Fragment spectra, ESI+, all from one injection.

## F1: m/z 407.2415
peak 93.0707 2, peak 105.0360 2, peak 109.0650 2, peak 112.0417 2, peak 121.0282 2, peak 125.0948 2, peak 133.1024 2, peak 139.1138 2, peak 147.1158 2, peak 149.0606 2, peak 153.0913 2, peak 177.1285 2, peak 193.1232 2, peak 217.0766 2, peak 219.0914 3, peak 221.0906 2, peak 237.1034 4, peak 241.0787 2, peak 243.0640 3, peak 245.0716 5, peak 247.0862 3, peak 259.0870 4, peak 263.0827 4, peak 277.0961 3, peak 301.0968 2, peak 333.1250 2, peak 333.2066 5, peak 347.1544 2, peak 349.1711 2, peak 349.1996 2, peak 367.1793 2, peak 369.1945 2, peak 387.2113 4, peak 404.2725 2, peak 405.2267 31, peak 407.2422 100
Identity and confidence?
By mass alone: 139.1138 C9H15O+, 93.0707 C7H9+. It comes off at 306 s.

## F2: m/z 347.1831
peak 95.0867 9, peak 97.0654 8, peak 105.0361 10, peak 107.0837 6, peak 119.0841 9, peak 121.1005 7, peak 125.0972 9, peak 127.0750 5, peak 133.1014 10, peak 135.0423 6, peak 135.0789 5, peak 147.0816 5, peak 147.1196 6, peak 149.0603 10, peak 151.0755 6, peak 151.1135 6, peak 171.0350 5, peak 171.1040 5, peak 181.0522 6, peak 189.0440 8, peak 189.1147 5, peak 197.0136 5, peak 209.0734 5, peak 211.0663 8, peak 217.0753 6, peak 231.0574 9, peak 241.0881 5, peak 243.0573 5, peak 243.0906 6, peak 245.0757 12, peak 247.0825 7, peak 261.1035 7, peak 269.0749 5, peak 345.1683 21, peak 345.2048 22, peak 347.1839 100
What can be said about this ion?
Tentative composition C20H27O5+. This scan alone may not settle the call. It comes off at 316 s.

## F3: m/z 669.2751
peak 95.0484 3, peak 131.0854 3 C10H11+, peak 141.0694 3, peak 143.0830 2, peak 145.1009 2, peak 161.0959 2, peak 169.1016 9 C13H13+, peak 185.1343 2 C14H17+, peak 209.1323 3, peak 227.1434 24, peak 228.1488 4, peak 287.1637 7, peak 288.1646 2, peak 309.1472 4, peak 323.1813 2, peak 347.1831 3, peak 353.1945 4, peak 365.1966 2, peak 369.1665 5 C20H26NaO5+, peak 370.1756 3, peak 383.1750 2, peak 387.1711 3, peak 429.1913 13 C22H30NaO7+, peak 489.2108 16 C24H34NaO9+, peak 490.2195 4, peak 491.2114 2, peak 549.2333 33, peak 550.2377 9, peak 609.2535 59 C28H42NaO13+ (C2H4O2 lost), peak 610.2549 21, peak 611.2597 4, peak 666.3271 2, peak 666.3846 3, peak 666.4346 4, peak 667.3689 7, peak 669.2749 100 C30H46NaO15+ precursor
Identity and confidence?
Tentative composition C30H46NaO15+. This scan alone may not settle the call. Estimated probability 0.73. It comes off at 317 s.

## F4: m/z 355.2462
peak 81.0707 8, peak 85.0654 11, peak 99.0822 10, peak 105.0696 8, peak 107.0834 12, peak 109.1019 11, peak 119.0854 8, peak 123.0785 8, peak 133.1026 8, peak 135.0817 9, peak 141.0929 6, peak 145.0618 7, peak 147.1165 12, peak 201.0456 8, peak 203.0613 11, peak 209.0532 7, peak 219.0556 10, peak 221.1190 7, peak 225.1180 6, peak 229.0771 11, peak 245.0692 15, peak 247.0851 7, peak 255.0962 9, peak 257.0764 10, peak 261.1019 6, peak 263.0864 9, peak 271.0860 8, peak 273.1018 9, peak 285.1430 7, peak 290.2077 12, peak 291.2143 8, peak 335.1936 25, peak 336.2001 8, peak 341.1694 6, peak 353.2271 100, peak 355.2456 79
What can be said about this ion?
Tentative composition C20H35O5+. This scan alone may not settle the call. It comes off at 322 s.

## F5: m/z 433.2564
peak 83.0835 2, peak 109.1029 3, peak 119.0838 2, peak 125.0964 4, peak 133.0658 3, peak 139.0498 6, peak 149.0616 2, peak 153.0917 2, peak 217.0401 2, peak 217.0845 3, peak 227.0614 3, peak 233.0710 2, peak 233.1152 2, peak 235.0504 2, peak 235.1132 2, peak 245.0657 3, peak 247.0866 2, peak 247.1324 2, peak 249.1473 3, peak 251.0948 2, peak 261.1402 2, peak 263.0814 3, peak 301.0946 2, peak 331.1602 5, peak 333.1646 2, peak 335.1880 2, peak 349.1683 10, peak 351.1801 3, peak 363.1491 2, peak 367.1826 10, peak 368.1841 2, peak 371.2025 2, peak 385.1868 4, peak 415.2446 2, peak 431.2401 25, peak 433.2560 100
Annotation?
By mass alone: 109.1029 C8H13+. It comes off at 324 s.

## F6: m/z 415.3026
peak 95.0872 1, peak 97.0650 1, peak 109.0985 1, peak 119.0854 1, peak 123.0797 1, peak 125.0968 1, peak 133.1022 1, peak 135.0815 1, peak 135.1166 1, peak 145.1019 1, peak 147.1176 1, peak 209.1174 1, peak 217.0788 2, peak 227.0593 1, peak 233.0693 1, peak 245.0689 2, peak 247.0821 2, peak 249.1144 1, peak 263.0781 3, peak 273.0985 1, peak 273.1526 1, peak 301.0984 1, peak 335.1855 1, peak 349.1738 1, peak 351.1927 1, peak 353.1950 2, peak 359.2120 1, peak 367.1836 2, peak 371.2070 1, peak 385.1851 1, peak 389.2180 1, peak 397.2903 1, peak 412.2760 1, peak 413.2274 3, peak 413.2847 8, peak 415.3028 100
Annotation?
Mass differences fit H2O to 397.2903. By mass alone: 95.0872 C7H11+. It comes off at 331 s.

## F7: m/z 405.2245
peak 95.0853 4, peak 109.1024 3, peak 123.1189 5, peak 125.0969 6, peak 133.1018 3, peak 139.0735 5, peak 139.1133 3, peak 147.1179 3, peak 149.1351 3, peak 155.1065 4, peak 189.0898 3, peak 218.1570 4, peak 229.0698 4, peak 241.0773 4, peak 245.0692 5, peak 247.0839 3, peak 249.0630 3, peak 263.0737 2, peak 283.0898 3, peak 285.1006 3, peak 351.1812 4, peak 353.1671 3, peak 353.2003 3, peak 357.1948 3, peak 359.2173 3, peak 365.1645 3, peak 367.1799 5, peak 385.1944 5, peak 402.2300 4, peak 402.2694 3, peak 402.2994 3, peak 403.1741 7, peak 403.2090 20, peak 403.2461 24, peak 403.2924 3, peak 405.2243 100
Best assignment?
Mass differences fit CH2O2 to 359.2173. By mass alone: 123.1189 C9H15+, 109.1024 C8H13+. It comes off at 332 s.

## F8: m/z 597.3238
peak 97.1008 1, peak 125.0964 3 C8H13O+, peak 171.0998 1 C7H16NaO3+, peak 183.1005 2, peak 189.1119 2 C9H17O4+, peak 193.0820 1, peak 211.0938 5 C9H16NaO4+, peak 227.1280 5, peak 245.1379 1, peak 247.0853 1, peak 263.0799 1, peak 285.1201 1 C10H21O9+, peak 335.1833 1, peak 351.1846 1, peak 351.2130 1, peak 353.1979 1, peak 369.1905 2, peak 370.2011 1, peak 373.1540 1, peak 379.2085 1, peak 387.2352 3, peak 395.2093 1, peak 397.2240 1, peak 409.2207 20, peak 410.2222 4, peak 411.2263 1, peak 413.2166 1, peak 415.2289 1, peak 427.2256 1, peak 437.2138 9 C21H34NaO8+, peak 438.2201 2, peak 593.8671 1, peak 594.3309 2, peak 594.3766 2, peak 595.3431 23, peak 597.3237 100 C29H50NaO11+ precursor
Annotation?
Ion formula C29H50NaO11+; adduct and structure open. Class: Glycerolipids. Estimated probability 0.98. It comes off at 341 s.

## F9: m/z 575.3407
peak 97.1004 18 C7H13+, peak 107.0852 9 C8H11+, peak 125.0955 64 C8H13O+, peak 126.0988 6, peak 135.0786 5, peak 143.1069 12 C8H15O2+, peak 153.0909 15 C9H13O2+, peak 171.1021 44 C9H15O3+, peak 189.1123 64 C9H17O4+, peak 190.1165 6, peak 193.1220 5 C12H17O2+, peak 227.1270 100 C12H19O4+, peak 228.1319 14, peak 245.1385 31 C12H21O5+, peak 246.1410 5, peak 261.1094 9, peak 277.1785 9 C17H25O3+, peak 293.2083 5 C18H29O3+, peak 295.1901 7 C17H27O4+, peak 335.2207 5 C20H31O4+, peak 337.1050 7, peak 363.2159 6, peak 369.2264 37 C20H33O6+, peak 370.2296 6, peak 387.2365 51 C20H35O7+, peak 388.2400 12, peak 397.2248 14 C21H33O7+, peak 397.3092 5 C27H41O2+, peak 399.2342 7 C21H35O7+, peak 415.2302 23 C21H35O8+, peak 416.2354 7, peak 435.2370 6, peak 539.3193 16 C29H47O9+ (2 H2O lost), peak 557.3305 21 C29H49O10+ (H2O lost), peak 558.3327 8, peak 573.3035 21
Identity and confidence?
Tentative composition C29H51O11+. It comes off at 343 s.

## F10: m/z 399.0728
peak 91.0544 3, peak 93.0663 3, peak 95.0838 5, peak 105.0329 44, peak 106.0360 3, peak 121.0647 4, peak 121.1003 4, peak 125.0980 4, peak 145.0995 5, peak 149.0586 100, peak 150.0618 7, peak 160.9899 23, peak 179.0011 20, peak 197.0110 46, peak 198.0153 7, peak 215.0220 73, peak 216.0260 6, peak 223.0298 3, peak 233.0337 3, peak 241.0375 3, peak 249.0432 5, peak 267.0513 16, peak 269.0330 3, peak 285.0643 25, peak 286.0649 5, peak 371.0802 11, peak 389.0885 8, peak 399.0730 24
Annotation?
Formula candidates: C17H19O9S+, score 0.21. Mass differences fit CO to 371.0802. It comes off at 357 s.

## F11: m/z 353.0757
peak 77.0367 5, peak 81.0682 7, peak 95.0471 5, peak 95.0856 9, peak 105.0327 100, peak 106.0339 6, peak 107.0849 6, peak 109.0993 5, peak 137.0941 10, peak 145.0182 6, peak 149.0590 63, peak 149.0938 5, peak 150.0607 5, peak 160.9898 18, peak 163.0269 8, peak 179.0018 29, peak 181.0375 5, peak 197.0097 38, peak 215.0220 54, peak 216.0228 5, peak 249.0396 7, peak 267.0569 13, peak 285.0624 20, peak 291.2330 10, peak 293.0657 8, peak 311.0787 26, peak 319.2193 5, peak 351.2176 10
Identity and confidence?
Likely Diethylene glycol dibenzoate, O=C(OCCOCCOC(=O)c1ccccc1)c1ccccc1 (C18H18O5, [M+K]+). Much of the strong signal is not assigned to this ion. It comes off at 359 s.

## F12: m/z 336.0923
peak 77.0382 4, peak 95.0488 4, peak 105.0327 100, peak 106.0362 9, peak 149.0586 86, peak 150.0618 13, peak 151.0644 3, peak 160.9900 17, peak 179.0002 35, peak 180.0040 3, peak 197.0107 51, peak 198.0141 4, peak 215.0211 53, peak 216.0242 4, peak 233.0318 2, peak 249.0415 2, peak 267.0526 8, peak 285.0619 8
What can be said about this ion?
Reads as calcium adduct ion (CaC11H22NO8+). Estimated probability 0.53. It comes off at 360 s.

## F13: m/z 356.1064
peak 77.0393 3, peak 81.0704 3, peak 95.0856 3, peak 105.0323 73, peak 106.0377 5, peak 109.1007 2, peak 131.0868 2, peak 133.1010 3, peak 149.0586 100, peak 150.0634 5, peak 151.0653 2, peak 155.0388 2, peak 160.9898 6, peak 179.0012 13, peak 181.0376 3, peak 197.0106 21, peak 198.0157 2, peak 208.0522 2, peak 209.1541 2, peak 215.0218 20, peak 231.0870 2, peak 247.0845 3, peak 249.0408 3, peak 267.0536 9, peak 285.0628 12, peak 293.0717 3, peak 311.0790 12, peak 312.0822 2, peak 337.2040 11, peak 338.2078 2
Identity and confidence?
Formula candidates: C15H19FN3O4S+, score 0.46. It comes off at 363 s.

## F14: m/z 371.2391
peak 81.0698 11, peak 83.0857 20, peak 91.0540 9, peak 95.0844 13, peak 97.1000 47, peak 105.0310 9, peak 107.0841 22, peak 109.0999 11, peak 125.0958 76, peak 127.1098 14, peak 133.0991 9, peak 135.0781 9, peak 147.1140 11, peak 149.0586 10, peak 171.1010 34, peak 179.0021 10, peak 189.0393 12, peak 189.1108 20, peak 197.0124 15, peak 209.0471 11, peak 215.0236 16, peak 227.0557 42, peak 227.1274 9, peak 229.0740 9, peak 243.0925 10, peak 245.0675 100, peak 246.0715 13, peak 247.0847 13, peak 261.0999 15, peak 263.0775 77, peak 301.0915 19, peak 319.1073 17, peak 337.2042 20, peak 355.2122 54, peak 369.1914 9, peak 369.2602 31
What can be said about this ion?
Tentative composition C20H35O6+. This scan alone may not settle the call. It comes off at 369 s.

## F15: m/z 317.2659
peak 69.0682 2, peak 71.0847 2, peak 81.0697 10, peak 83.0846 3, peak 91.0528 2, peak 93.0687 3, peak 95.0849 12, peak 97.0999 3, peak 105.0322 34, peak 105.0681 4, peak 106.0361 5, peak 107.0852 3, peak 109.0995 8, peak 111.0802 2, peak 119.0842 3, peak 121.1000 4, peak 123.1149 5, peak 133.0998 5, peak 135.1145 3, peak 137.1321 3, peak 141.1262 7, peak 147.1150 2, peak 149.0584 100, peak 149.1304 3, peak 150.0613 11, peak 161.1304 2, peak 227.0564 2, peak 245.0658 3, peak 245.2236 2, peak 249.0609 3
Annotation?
Likely formula C18H36O4 ([M+H]+, ion C18H37O4+). It comes off at 373 s.

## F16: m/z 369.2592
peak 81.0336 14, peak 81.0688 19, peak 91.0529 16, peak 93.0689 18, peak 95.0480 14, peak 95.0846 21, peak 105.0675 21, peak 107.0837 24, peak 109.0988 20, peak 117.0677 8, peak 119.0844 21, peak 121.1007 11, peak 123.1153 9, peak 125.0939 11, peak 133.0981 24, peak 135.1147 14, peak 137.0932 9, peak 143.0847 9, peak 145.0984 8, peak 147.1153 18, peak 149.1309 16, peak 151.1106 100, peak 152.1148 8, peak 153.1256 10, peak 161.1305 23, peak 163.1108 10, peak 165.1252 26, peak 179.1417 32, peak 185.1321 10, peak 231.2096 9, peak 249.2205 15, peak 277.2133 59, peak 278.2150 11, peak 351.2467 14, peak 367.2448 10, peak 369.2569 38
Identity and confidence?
Formula candidates: C19H38NaO5+, score 0.14. Mass differences fit H2O to 351.2467. It comes off at 379 s.

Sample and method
Species: Homo sapiens
Instrument: impact
Study design: Fecal metabolomics of children and adolescents with type 1 diabetes compared with healthy controls. Stool extracts were analysed by untargeted LC-MS/MS, with solvent, resuspension and no-injection blanks and standard mixes as controls.
Sample metadata: clinical group: healthy; method: C18 reverse phase, positive ESI, Bruker Maxis Impact; extract: methanol-water (1:1); material: feces
Data set: SEED Grants - - Fecal
Accession: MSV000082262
